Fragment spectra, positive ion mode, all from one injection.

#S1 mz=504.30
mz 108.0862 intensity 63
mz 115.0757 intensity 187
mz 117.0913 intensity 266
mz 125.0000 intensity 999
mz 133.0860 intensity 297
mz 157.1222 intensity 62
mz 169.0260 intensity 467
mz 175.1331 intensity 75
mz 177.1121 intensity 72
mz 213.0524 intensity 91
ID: Low-mass fragments fit 117.0913 C6H13O2+, 115.0757 C6H11O2+. Eluted at 26.4 min.

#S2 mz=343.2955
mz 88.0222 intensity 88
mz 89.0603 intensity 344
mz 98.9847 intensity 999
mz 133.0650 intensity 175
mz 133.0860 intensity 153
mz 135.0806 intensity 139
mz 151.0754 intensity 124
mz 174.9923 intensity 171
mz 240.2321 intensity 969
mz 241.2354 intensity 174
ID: Low-mass fragments fit 135.0806 C9H11O+, 89.0603 C4H9O2+. Often a marker: 89.0603 (polyethylene glycol unit); isomers are possible. Eluted at 26.4 min.

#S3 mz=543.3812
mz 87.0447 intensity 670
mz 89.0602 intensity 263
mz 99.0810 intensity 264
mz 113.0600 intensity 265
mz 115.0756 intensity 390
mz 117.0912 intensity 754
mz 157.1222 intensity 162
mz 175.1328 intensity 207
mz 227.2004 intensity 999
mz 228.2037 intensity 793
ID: Low-mass fragments fit 117.0912 C6H13O2+, 115.0756 C6H11O2+, 113.0600 C6H9O2+, 99.0810 C6H11O+, 89.0602 C4H9O2+, 87.0447 C4H7O2+. Often a marker: 89.0602 (polyethylene glycol unit); isomers are possible. Eluted at 26.4 min.

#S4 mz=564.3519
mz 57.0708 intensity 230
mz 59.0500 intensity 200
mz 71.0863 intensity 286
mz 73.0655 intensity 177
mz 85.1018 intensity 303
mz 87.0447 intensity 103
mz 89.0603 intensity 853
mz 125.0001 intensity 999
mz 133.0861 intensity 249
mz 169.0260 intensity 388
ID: Low-mass fragments fit 89.0603 C4H9O2+, 87.0447 C4H7O2+, 85.1018 C6H13+, 73.0655 C4H9O+, 71.0863 C5H11+, 59.0500 C3H7O+. Often a marker: 89.0603 (polyethylene glycol unit); isomers are possible. Eluted at 26.4 min.

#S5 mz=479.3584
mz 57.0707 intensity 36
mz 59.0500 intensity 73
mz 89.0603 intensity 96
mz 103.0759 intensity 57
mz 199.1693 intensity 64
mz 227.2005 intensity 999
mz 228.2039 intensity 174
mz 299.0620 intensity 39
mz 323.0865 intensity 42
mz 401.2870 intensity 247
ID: Low-mass fragments fit 103.0759 C5H11O2+, 89.0603 C4H9O2+, 59.0500 C3H7O+. Eluted at 26.4 min.

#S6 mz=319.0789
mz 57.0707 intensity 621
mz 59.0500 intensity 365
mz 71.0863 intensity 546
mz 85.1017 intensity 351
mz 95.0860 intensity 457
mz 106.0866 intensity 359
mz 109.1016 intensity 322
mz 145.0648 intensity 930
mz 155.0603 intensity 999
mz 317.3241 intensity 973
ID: Low-mass fragments fit 109.1016 C8H13+, 106.0866 C4H12NO2+, 95.0860 C7H11+, 85.1017 C6H13+, 71.0863 C5H11+, 59.0500 C3H7O+, 57.0707 C4H9+. Eluted at 26.4 min.

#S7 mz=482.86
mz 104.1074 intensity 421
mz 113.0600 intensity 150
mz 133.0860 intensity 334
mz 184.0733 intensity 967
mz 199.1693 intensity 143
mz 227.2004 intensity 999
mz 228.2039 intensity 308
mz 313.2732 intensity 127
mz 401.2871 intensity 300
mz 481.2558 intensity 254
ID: Low-mass fragments fit 113.0600 C6H9O2+, 104.1074 C5H14NO+. Often a marker: 104.1074 (choline); isomers are possible. Eluted at 26.4 min.

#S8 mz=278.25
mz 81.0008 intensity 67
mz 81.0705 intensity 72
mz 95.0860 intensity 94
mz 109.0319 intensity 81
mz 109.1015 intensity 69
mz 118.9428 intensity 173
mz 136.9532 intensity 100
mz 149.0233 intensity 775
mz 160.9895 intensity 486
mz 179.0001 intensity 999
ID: Low-mass fragments fit 109.1015 C8H13+, 95.0860 C7H11+, 81.0705 C6H9+. Eluted at 26.5 min.

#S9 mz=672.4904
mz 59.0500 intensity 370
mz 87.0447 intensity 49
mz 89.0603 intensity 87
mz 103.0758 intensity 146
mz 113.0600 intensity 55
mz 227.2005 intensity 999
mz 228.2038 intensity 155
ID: Low-mass fragments fit 113.0600 C6H9O2+, 103.0758 C5H11O2+, 89.0603 C4H9O2+, 59.0500 C3H7O+. Eluted at 26.5 min.

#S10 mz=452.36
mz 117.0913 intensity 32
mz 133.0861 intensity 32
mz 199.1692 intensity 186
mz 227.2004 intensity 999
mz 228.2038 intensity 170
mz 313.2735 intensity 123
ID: Unassigned. Eluted at 26.5 min.

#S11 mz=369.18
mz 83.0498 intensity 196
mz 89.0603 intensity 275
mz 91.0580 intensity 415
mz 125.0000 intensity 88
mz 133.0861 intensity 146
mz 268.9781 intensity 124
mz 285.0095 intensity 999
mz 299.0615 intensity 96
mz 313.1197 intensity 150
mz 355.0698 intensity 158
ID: Low-mass fragments fit 89.0603 C4H9O2+, 83.0498 C5H7O+. Often a marker: 89.0603 (polyethylene glycol unit); isomers are possible. Eluted at 26.5 min.

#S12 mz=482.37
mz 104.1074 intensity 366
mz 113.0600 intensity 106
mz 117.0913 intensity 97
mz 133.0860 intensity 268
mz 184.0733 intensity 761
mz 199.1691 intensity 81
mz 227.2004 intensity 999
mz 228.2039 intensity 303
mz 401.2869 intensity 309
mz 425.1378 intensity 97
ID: Low-mass fragments fit 117.0913 C6H13O2+, 113.0600 C6H9O2+, 104.1074 C5H14NO+. Often a marker: 104.1074 (choline); isomers are possible. Eluted at 26.5 min.

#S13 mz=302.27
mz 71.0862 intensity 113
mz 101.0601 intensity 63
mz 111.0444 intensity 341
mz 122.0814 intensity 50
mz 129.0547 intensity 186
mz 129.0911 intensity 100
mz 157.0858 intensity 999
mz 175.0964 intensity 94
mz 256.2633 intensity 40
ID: Low-mass fragments fit 122.0814 C4H12NO3+, 101.0601 C5H9O2+, 71.0862 C5H11+. Eluted at 26.5 min.

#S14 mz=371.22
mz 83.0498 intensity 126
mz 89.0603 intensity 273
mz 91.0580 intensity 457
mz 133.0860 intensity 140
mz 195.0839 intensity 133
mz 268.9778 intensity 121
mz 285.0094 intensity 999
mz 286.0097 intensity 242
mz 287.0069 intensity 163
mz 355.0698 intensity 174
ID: Low-mass fragments fit 89.0603 C4H9O2+, 83.0498 C5H7O+. Often a marker: 89.0603 (polyethylene glycol unit); isomers are possible. Eluted at 26.5 min.

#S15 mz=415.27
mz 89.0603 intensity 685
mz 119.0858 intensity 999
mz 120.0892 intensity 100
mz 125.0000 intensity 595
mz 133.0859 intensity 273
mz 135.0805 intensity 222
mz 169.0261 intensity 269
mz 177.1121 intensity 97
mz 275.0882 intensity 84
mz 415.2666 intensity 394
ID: Low-mass fragments fit 119.0858 C9H11+, 89.0603 C4H9O2+. Often a marker: 89.0603 (polyethylene glycol unit); isomers are possible. Eluted at 26.5 min.

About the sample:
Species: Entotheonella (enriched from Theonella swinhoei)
Instrument: Q Exactive
Dataset: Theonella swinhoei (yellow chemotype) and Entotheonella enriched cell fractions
